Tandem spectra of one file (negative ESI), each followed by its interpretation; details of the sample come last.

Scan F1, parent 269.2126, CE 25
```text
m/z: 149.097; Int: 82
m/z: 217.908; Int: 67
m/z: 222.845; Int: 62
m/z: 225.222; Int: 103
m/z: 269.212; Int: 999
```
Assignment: Ion formula probably C16H29O3-. This scan alone may not settle the call. Eluted at 15.5 min.

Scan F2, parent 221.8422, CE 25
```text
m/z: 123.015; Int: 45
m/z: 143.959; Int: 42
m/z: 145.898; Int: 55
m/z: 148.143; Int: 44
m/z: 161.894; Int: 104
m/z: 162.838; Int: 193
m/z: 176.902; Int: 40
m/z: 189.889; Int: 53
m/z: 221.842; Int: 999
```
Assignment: Likely inorganic or metal-containing ion. Estimated probability 0.80. Eluted at 15.5 min.

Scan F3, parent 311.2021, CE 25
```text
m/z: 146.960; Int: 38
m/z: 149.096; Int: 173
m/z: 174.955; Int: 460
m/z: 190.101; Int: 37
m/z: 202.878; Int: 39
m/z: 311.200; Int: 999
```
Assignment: Ion formula probably C21H27O2-. Eluted at 15.5 min.

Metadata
Organism: Homo sapiens
Mass spectrometer: Thermo Q Exactive Orbitrap
This injection: blank injection
Strain: RCC4
Method: negative ion mode
Genotype: control shRNA (shNC)
Extract: methanol-chloroform lipid extraction
Material: renal cancer cells
Medium: DMEM with 10% fetal bovine serum
Title: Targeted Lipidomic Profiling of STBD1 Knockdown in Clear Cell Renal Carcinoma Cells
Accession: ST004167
